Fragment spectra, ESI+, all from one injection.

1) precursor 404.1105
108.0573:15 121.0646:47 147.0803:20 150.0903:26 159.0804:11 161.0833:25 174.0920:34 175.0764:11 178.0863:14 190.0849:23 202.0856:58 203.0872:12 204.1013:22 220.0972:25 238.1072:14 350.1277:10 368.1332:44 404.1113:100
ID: Losses from the precursor: HCl to 368.1332. Elutes at 2.6 min.

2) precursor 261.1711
105.0691:9[C8H9+] 117.0544:11 118.0639:7[C8H8N+] 130.0649:9[C9H8N+] 132.0807:52[C9H10N+] 148.0761:8[C9H10NO+] 160.0735:20[C8H8N4+•] 174.1286:10[C12H16N+ (C2H5N3O lost)] 182.1046:6 185.1139:86 186.1175:12 199.1219:26[C13H15N2+ (CH6N2O lost)] 200.1258:10 201.1451:6 202.1218:34[C13H16NO+ (CH5N3 lost)] 217.1352:19 244.1429:15[C14H18N3O+ (NH3 lost)] 261.1716:100[C14H21N4O+ precursor]
ID: Ion formula probably C14H21N4O+. Elutes at 2.7 min.

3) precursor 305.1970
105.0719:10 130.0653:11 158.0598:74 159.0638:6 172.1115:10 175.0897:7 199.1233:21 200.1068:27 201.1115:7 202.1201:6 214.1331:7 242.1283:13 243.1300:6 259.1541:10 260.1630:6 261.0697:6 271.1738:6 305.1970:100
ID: Losses from the precursor: C2H6O to 259.1541. Fragments with one fitting formula: 172.1115 C12H14N+, 130.0653 C9H8N+. Elutes at 2.8 min.

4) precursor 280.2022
119.0855:4[C9H11+] 137.0437:4 147.0806:4[C10H11O+] 151.1107:3 175.1478:5[C13H19+] 177.1276:3[C12H17O+] 178.1330:23[C10H16N3+] 196.1422:3 203.1417:5 206.1286:14[C11H16N3O+ (C4H10O lost)] 207.1330:3 220.1721:3 221.1498:7 246.1971:6 262.1900:16[C15H24N3O+ (H2O lost)] 263.1955:5 278.1856:8 280.2013:100[C15H26N3O2+ precursor]
ID: Ion formula probably C15H26N3O2+. Elutes at 2.8 min.

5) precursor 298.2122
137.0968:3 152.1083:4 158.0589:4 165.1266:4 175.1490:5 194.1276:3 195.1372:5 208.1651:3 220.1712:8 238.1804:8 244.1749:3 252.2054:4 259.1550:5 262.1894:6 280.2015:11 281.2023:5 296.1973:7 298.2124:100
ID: Losses from the precursor: H2O to 280.2015, 2 H2O to 262.1894, CH2O2 to 252.2054. Fragments with one fitting formula: 137.0968 C9H13O+. Elutes at 2.8 min.

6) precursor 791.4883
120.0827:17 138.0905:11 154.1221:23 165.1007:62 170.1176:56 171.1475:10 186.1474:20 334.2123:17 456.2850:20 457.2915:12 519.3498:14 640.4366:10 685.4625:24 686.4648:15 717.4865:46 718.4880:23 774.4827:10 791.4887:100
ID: Losses from the precursor: C2H2O3 to 717.4865. Elutes at 2.8 min.

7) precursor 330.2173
107.0477:5 128.1431:100[C8H18N+] 129.1457:5 130.0661:9[C9H8N+] 131.0840:4 137.0444:5 138.0907:6[C8H12NO+] 149.0586:7 158.0598:9[C10H8NO+] 170.1165:4 173.1652:6[C9H21N2O+] 226.0983:6 254.9697:4 288.1494:4 293.2108:4 311.1491:6 328.2183:4 330.2155:27[C19H28N3O2+ precursor]
ID: Ion formula probably C19H28N3O2+. Another ion of the same compound would help confirm this. Elutes at 2.8 min.

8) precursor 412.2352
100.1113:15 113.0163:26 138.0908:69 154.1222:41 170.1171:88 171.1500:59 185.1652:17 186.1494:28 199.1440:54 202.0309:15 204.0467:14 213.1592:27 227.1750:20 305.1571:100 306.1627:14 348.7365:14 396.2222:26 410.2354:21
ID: Fragments with one fitting formula: 171.1500 C9H19N2O+, 100.1113 C6H14N+. Elutes at 2.9 min.

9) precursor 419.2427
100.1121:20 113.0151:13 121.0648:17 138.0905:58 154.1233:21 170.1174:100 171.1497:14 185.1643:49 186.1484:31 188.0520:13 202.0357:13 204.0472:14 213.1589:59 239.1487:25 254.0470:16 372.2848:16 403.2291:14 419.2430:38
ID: Fragments with one fitting formula: 171.1497 C9H19N2O+, 154.1233 C9H16NO+, 100.1121 C6H14N+. Elutes at 2.9 min.

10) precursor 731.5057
120.0801:24[C8H10N+] 138.0902:11 154.1213:25 165.1015:28[C9H13N2O+] 170.1176:52[C9H16NO2+] 171.1195:11 185.1669:10 188.0532:19[C5H8N4O4+•] 245.1577:8 292.1887:14 334.2165:8[C23H28NO+] 424.2590:10[C25H34N3O3+] 456.2848:29[C26H38N3O4+] 519.3508:16 699.4772:27[C38H63N6O6+ (CH4O lost)] 700.4709:18 701.5015:11 731.5056:100[C39H67N6O7+ precursor]
ID: Ion formula probably C39H67N6O7+. Elutes at 2.9 min.

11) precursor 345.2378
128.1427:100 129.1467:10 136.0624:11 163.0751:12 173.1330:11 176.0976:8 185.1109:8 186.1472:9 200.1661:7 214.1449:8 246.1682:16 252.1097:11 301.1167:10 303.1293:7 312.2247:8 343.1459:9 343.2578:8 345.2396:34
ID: Candidate ion formulas, none certain: C17H33N2O5+ 0.09. Fragments with one fitting formula: 173.1330 C13H17+, 128.1427 C8H18N+. Elutes at 2.9 min.

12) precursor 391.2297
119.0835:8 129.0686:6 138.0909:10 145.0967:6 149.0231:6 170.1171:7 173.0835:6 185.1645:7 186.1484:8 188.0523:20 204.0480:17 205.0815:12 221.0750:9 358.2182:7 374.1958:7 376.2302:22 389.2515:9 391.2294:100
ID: Fragments with one fitting formula: 145.0967 C6H13N2O2+. Elutes at 2.9 min.

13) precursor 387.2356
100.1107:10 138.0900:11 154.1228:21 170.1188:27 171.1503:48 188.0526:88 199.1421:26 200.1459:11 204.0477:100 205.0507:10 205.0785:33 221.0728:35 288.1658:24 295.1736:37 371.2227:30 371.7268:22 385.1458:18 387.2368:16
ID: Fragments with one fitting formula: 171.1503 C9H19N2O+. Elutes at 2.9 min.

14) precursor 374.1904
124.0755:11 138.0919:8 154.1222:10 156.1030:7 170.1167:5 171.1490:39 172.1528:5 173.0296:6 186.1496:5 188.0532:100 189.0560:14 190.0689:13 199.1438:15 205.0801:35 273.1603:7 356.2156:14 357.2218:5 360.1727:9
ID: Candidate ion formulas, none certain: C20H28N3O2S+ 0.36. Fragments with one fitting formula: 138.0919 C8H12NO+. Elutes at 3.0 min.

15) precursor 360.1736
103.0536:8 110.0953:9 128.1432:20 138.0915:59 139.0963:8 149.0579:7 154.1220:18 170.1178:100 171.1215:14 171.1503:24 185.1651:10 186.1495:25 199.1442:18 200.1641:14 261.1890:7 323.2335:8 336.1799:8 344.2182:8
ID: Fragments with one fitting formula: 128.1432 C8H18N+, 103.0536 C8H7+. Elutes at 3.0 min.

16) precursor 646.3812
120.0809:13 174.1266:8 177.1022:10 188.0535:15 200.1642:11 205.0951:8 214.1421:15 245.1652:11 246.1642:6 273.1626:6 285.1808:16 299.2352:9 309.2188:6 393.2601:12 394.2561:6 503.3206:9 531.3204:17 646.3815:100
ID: Fragments with one fitting formula: 120.0809 C8H10N+. Commonly read as 120.0809 (phenylalanine immonium), though other structures fit. Elutes at 3.1 min.

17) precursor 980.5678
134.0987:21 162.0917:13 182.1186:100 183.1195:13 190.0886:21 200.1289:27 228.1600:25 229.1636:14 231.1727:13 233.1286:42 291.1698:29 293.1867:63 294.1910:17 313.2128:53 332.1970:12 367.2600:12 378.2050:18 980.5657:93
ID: Unknown. Elutes at 3.1 min.

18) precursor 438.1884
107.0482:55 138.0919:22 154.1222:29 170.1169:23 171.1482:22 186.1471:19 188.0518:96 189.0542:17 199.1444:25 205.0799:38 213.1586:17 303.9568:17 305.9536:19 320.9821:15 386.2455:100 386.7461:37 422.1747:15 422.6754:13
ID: Fragments with one fitting formula: 138.0919 C8H12NO+. Elutes at 3.2 min.

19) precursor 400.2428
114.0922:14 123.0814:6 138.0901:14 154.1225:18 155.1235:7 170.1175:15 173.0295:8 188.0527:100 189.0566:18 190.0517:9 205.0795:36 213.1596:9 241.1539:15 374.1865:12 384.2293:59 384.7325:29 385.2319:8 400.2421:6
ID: Fragments with one fitting formula: 123.0814 C8H11O+, 114.0922 C6H12NO+. Elutes at 3.6 min.

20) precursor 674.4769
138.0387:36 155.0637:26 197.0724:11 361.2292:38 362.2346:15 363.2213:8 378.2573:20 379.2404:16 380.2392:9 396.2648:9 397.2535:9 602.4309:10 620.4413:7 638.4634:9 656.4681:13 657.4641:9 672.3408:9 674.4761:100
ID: Losses from the precursor: H2O to 656.4681, 3 H2O to 620.4413. Elutes at 3.7 min.

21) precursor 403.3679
107.0843:11 114.0908:28[C6H12NO+] 115.0940:5 131.1171:39[C6H15N2O+] 134.0946:6 137.1348:11 138.0920:9[C8H12NO+] 143.1185:8[C7H15N2O+] 149.1322:12[C11H17+] 154.1208:6 156.1021:10 170.1144:8 188.0535:18 190.0647:8 191.1763:6 273.2566:9[C20H33+] 292.1999:6 403.3664:100[C26H47N2O+ precursor]
ID: Ion C26H47N2O+, likely [M+H]+ of C26H46N2O; structure open. Likely class: Steroids and steroid derivatives. A better scan would help confirm this. Elutes at 3.9 min.
Candidates for C26H46N2O [M+H]+, with the chance of each: 23% Cyclovirobuxine D, CNC(C)C1C(O)CC2(C)C3CCC4C(C)(C)C(NC)CCC45CC35CCC12C; 77% other

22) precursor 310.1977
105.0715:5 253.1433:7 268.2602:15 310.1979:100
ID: Ion formula probably C15H29NNaO4+. Another ion of the same compound would help confirm this. Elutes at 3.9 min.

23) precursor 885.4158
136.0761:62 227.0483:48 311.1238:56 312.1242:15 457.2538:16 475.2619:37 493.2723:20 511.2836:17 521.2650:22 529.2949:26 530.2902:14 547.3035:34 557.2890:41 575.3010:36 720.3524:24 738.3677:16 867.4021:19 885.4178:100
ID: Losses from the precursor: H2O to 867.4021. Fragments with one fitting formula: 136.0761 C8H10NO+. Commonly read as 136.0761 (tyrosine immonium), though other structures fit. Elutes at 4.0 min.

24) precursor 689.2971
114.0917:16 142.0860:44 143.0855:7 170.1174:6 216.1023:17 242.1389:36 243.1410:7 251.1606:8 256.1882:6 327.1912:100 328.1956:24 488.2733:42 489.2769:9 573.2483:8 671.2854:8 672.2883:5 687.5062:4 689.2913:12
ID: Candidate ion formulas, none certain: C40H41N4O7+ 0.14. Fragments with one fitting formula: 143.0855 C11H11+, 114.0917 C6H12NO+. Elutes at 4.1 min.

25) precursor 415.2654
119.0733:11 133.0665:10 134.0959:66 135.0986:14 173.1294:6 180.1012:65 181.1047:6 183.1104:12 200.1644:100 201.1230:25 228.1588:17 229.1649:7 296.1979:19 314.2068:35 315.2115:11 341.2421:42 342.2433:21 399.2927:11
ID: Fragments with one fitting formula: 134.0959 C9H12N+. Elutes at 4.8 min.

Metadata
Organism: Cyanobacteria
MS platform: maXis
Title: Cyanobacteria Plate 32 33 34
Repository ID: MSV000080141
